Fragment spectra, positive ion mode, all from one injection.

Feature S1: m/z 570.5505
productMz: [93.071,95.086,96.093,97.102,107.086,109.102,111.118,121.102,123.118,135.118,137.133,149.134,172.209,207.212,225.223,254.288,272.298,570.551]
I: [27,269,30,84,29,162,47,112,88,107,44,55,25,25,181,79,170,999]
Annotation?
Best ion formula, uncertain: C35H72NO4+. A better scan would help confirm this. Eluted at 22.8 min.
Peaks:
- 93.071: C7H9+
- 95.086: C7H11+
- 97.102: C7H13+
- 107.086: C8H11+
- 109.102: C8H13+
- 111.118: C8H15+
- 121.102: C9H13+
- 123.118: C9H15+
- 135.118: C10H15+
- 137.133: C10H17+
- 149.134: C11H17+
- 207.212: C15H27+
- 225.223: C15H29O+
- 570.551: C35H72NO4+ (precursor)

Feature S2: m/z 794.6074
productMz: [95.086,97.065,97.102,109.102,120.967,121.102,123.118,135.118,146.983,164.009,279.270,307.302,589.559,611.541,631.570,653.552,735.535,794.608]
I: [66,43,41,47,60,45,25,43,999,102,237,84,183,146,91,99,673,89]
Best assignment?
A weak lead: PC O-36:2, C44H86NO7P, [M+Na]+. Eluted at 22.9 min.
Peaks:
- 95.086: C7H11+
- 97.065: C6H9O+
- 97.102: C7H13+
- 109.102: C8H13+
- 121.102: C9H13+
- 135.118: C10H15+
- 146.983: C2H5NaO4P+
- 164.009: C2H8NNaO4P+
- 279.270: C19H35O+
- 307.302: C21H39O+
- 589.559: C39H73O3+
- 611.541: C39H72NaO3+
- 631.570: C41H75O4+
- 735.535: C41H77NaO7P+ (loss of C3H9N)
- 794.608: C44H86NNaO7P+ (precursor)

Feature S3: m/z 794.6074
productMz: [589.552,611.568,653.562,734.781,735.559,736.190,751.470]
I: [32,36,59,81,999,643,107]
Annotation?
A weak lead: PC O-36:2, C44H86NO7P, [M+Na]+. A better scan would help confirm this. Eluted at 22.9 min.

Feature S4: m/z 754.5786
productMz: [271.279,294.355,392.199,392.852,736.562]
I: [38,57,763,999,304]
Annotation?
Ion formula C43H81NO7P+; adduct and structure open. A better scan would help confirm this. Eluted at 22.9 min.

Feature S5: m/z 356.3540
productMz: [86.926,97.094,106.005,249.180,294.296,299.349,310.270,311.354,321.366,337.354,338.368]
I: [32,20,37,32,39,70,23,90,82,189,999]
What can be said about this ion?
Ion formula C22H46NO2+; adduct and structure open. Some main peaks are unassigned, so the spectrum may be mixed. Eluted at 23.0 min.

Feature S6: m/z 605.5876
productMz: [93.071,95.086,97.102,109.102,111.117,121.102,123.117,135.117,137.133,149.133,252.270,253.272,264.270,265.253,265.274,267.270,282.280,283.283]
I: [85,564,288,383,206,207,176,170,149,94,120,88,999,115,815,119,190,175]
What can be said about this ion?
Small ions: 137.133 C10H17+, 135.117 C10H15+, 123.117 C9H15+, 121.102 C9H13+, 111.117 C8H15+, 109.102 C8H13+, 97.102 C7H13+, 95.086 C7H11+, 93.071 C7H9+. No confident formula. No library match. Eluted at 23.0 min.

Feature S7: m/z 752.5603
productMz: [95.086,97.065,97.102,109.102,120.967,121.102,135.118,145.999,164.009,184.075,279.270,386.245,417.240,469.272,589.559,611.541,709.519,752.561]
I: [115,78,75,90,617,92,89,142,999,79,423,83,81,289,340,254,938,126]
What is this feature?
Best ion formula, uncertain: C41H80NNaO7P+. A better scan would help confirm this. Eluted at 23.1 min.
Peaks:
- 95.086: C7H11+
- 97.065: C6H9O+
- 97.102: C7H13+
- 109.102: C8H13+
- 121.102: C9H13+
- 135.118: C10H15+
- 145.999: C2H6NNaO3P+
- 164.009: C2H8NNaO4P+
- 279.270: C19H35O+
- 386.245: C18H38NNaO4P+
- 417.240: C19H39NaO6P+
- 469.272: C23H43NaO6P+
- 589.559: C39H73O3+
- 611.541: C39H72NaO3+
- 709.519: C39H75NaO7P+ (loss of C2H5N)
- 752.561: C41H80NNaO7P+ (precursor)

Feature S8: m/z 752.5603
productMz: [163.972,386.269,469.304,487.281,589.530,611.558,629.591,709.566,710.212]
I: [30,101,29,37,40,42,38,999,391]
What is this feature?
Best ion formula, uncertain: C41H80NNaO7P+. A better scan would help confirm this. Some main peaks are unassigned, so the spectrum may be mixed. Eluted at 23.1 min.

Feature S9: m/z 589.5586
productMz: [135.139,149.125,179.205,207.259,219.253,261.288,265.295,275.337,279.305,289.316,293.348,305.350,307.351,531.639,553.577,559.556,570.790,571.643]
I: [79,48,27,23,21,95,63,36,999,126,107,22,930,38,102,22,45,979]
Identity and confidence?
Best ion formula, uncertain: C39H73O3+. A better scan would help confirm this. Some main peaks are unassigned, so the spectrum may be mixed. Eluted at 23.2 min.

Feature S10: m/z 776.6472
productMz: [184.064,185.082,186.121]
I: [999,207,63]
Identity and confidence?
Best ion formula, uncertain: C44H89NO7P+. What was isolated is the M+2 isotope of that ion. Eluted at 23.2 min.

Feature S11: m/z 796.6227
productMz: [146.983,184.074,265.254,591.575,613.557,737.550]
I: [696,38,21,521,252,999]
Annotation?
Best ion formula, uncertain: C44H88NNaO7P+. Class: Glycerophospholipids. Eluted at 23.2 min.
Peaks:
- 146.983: C2H5NaO4P+
- 591.575: C39H75O3+
- 613.557: C39H74NaO3+
- 737.550: C41H79NaO7P+ (loss of C3H9N)

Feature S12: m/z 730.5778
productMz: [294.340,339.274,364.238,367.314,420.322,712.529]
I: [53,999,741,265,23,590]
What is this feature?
Best ion formula, uncertain: C41H81NO7P+. A better scan would help confirm this. Eluted at 23.2 min.

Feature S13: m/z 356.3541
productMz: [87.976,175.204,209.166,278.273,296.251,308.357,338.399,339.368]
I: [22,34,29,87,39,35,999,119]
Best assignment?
Ion formula C22H46NO2+; adduct and structure open. Some main peaks are unassigned, so the spectrum may be mixed. Eluted at 23.3 min.

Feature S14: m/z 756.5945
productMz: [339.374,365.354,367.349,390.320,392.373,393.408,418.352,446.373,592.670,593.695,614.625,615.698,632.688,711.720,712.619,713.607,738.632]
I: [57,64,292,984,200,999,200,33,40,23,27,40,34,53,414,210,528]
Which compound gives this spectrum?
Best ion formula, uncertain: C43H83NO7P+. A better scan would help confirm this. Eluted at 23.3 min.

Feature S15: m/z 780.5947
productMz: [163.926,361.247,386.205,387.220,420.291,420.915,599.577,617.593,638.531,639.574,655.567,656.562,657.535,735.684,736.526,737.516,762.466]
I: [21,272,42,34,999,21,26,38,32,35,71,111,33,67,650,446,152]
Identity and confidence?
Best ion formula, uncertain: C45H83NO7P+. Eluted at 23.3 min.

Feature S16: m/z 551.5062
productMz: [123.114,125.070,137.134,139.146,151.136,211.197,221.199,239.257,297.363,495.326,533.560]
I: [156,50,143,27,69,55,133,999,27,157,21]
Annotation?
Ion formula C35H67O4+; adduct and structure open. A better scan would help confirm this. Some main peaks are unassigned, so the spectrum may be mixed. Eluted at 23.4 min.

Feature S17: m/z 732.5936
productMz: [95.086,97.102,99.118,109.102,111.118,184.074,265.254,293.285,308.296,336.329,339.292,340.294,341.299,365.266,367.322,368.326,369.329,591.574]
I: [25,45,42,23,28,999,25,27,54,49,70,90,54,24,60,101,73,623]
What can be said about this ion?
Best ion formula, uncertain: C41H83NO7P+. Eluted at 23.4 min.
Peaks:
- 97.102: C7H13+
- 99.118: C7H15+
- 184.074: C5H15NO4P+
- 308.296: C20H38NO+
- 336.329: C22H42NO+
- 339.292: C21H39O3+
- 367.322: C23H43O3+
- 591.574: C39H75O3+

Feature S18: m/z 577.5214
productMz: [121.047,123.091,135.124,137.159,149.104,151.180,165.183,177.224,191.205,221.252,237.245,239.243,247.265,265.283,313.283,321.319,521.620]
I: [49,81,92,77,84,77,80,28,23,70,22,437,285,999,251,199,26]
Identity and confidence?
Ion formula C37H69O4+; adduct and structure open. A better scan would help confirm this. Some main peaks are unassigned, so the spectrum may be mixed. Eluted at 23.5 min.

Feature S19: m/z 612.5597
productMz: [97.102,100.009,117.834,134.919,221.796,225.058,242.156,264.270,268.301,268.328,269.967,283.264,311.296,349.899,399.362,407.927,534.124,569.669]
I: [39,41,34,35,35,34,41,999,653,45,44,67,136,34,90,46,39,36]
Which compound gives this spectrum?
Best ion formula, uncertain: C37H74NO5+. Eluted at 23.6 min.
Peaks:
- 264.270: C18H34N+
- 268.301: C18H38N+
- 283.264: C18H35O2+
- 311.296: C20H39O2+

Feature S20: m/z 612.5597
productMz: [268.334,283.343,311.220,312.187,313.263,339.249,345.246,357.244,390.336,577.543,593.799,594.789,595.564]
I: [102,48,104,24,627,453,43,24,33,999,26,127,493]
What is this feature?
Best ion formula, uncertain: C37H74NO5+. Eluted at 23.6 min.

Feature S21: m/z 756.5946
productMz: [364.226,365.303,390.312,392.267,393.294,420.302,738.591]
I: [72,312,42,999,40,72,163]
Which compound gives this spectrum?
Best ion formula, uncertain: C43H83NO7P+. A better scan would help confirm this. Eluted at 23.6 min.

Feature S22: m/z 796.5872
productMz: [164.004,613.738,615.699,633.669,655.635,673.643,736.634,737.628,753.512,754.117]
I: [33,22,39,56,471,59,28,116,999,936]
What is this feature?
Best ion formula, uncertain: C43H84NNaO8P+. A better scan would help confirm this. Some main peaks are unassigned, so the spectrum may be mixed. Eluted at 23.6 min.

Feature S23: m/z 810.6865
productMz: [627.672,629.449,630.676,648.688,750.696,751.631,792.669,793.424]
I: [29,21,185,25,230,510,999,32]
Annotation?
Best ion formula, uncertain: C48H92NO8+. A better scan would help confirm this. Eluted at 23.7 min.

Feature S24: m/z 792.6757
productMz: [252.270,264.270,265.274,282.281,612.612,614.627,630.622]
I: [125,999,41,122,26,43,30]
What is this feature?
Likely the lipid HexCer 42:2;O2 (C48H91NO8, [M+H-H2O]+). Eluted at 23.7 min.
Peaks:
- 252.270: C17H34N+
- 264.270: C18H34N+
- 282.281: C18H36NO+
- 614.627: C42H80NO+

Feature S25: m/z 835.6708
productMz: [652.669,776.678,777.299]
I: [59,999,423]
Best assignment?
Ion formula C47H93N2NaO6P+; adduct and structure open. A better scan would help confirm this. Eluted at 23.7 min.

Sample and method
Sample origin: Homo sapiens
Mass spectrometer: LTQ Orbitrap Velos
Preparation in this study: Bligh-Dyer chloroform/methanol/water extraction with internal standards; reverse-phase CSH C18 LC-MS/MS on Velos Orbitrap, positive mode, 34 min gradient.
Material: cells
Time: 48 h
Strain: HEK293T
Project: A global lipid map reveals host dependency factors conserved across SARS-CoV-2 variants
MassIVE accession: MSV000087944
